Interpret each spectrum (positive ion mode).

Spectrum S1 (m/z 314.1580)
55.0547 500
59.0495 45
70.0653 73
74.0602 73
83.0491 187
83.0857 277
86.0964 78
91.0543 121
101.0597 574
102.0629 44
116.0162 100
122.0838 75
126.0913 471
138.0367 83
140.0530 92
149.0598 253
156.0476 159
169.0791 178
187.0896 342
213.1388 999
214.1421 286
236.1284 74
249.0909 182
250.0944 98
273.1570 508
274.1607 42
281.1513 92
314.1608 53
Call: Best ion formula, uncertain: C15H24NO6+. A better scan would help confirm this. Estimated probability 0.56. Eluted at 3.4 min.
Peaks: 55.0547: C4H7+; 59.0495: C3H7O+; 70.0653: C4H8N+; 74.0602: C3H8NO+; 83.0491: C5H7O+; 83.0857: C6H11+; 86.0964: C5H12N+; 91.0543: C7H7+; 101.0597: C5H9O2+; 126.0913: C7H12NO+; 149.0598: C9H9O2+; 236.1284: C13H18NO3+ (C2H6O3 lost); 314.1608: C15H24NO6+ (precursor)

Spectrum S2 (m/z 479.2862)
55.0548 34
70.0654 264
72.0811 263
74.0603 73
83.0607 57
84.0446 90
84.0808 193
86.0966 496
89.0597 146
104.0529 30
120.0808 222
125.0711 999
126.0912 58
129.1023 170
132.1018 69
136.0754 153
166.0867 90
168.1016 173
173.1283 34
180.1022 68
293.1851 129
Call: Ranked ion formulas (unconfirmed): C24H39N4O6+, score 0.20. Small ions: 166.0867 C9H12NO2+, 129.1023 C6H13N2O+, 125.0711 C6H9N2O+, 120.0808 C8H10N+, 89.0597 C4H9O2+, 86.0966 C5H12N+, 84.0808 C5H10N+, 84.0446 C4H6NO+, 83.0607 C4H7N2+, 74.0603 C3H8NO+, 72.0811 C4H10N+, 70.0654 C4H8N+. Eluted at 3.2 min.

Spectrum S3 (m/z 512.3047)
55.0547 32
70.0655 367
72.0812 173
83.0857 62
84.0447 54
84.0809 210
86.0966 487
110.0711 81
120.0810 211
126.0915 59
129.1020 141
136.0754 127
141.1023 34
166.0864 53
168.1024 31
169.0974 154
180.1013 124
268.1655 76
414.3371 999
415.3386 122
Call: Small ions: 169.0974 C8H13N2O2+, 126.0915 C7H12NO+, 120.0810 C8H10N+, 110.0711 C5H8N3+, 86.0966 C5H12N+, 84.0809 C5H10N+, 84.0447 C4H6NO+, 83.0857 C6H11+, 72.0812 C4H10N+, 70.0655 C4H8N+. Eluted at 3.2 min.

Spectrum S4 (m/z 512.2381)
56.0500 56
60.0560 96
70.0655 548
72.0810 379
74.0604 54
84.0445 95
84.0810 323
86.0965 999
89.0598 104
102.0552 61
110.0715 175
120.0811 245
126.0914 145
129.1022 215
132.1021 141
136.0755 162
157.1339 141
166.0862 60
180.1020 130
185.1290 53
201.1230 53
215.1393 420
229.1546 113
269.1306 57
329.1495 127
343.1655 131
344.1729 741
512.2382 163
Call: Best ion formula, uncertain: C25H35N3NaO7+. Another ion of the same compound would help confirm this. Estimated probability 0.68. Eluted at 3.3 min.
Peaks: 56.0500: C3H6N+; 70.0655: C4H8N+; 72.0810: C4H10N+; 74.0604: C3H8NO+; 84.0445: C4H6NO+; 84.0810: C5H10N+; 86.0965: C5H12N+; 102.0552: C4H8NO2+; 110.0715: C5H8N3+; 120.0811: C8H10N+; 126.0914: C7H12NO+; 129.1022: C6H13N2O+; 132.1021: C6H14NO2+; 136.0755: C8H10NO+; 157.1339: C8H17N2O+; 166.0862: C9H12NO2+; 180.1020: C10H14NO2+; 185.1290: C9H17N2O2+; 201.1230: C9H17N2O3+; 215.1393: C10H19N2O3+; 229.1546: C11H21N2O3+; 329.1495: C18H21N2O4+; 344.1729: C20H23N3NaO+; 512.2382: C25H35N3NaO7+ (precursor)

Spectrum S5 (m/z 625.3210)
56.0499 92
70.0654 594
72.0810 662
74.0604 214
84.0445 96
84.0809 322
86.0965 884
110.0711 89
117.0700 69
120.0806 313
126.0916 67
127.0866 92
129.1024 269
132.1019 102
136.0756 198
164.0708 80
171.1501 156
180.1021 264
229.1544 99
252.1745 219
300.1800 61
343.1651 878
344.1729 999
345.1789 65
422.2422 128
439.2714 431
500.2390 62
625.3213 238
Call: Mass differences fit C8H13NO5 to 422.2422. Small ions: 171.1501 C9H19N2O+, 136.0756 C8H10NO+, 132.1019 C6H14NO2+, 129.1024 C6H13N2O+, 127.0866 C6H11N2O+, 126.0916 C7H12NO+, 120.0806 C8H10N+, 117.0700 C9H9+, 110.0711 C5H8N3+, 86.0965 C5H12N+, 84.0809 C5H10N+, 84.0445 C4H6NO+, 74.0604 C3H8NO+, 72.0810 C4H10N+, 70.0654 C4H8N+, 56.0499 C3H6N+. Eluted at 3.3 min.

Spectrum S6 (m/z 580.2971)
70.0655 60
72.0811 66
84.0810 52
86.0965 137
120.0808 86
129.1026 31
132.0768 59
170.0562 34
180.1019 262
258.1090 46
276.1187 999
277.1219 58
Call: Small ions: 120.0808 C8H10N+, 86.0965 C5H12N+, 84.0810 C5H10N+, 72.0811 C4H10N+, 70.0655 C4H8N+. Eluted at 3.2 min.

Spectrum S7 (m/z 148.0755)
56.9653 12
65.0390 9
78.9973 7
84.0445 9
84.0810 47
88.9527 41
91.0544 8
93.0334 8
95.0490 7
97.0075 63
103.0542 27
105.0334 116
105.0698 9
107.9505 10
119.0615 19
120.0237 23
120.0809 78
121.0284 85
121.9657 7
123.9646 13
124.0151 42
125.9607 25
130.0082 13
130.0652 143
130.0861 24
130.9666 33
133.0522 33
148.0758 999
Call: Best ion formula, uncertain: C9H10NO+. May be an in-source fragment. Eluted at 3.1 min.

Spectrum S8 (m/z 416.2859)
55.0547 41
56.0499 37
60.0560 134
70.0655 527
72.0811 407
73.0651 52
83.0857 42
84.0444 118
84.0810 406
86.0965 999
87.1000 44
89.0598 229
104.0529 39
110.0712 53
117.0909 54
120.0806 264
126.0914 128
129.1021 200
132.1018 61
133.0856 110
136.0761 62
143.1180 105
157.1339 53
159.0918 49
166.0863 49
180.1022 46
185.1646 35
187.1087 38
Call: Ranked ion formulas (unconfirmed): C19H38N5O5+, score 0.27. Small ions: 157.1339 C8H17N2O+, 143.1180 C7H15N2O+, 136.0761 C8H10NO+, 132.1018 C6H14NO2+, 126.0914 C7H12NO+, 120.0806 C8H10N+, 117.0909 C6H13O2+, 110.0712 C5H8N3+, 89.0598 C4H9O2+, 86.0965 C5H12N+, 84.0810 C5H10N+, 84.0444 C4H6NO+, 73.0651 C4H9O+, 72.0811 C4H10N+, 70.0655 C4H8N+. Eluted at 3.1 min.

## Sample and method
Species: Homo sapiens
Mass spectrometer: Q Exactive
Study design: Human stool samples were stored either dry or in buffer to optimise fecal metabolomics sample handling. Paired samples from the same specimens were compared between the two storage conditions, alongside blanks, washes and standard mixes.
Material: stool
Treatment: stored in buffer
Method: C18 RP UHPLC positive, Q Exactive
Dataset: Neurogerm Core buffer-stored samples.
Keywords: GNPS, Metabolomics, Stool, Feces, Buffered, Optimization
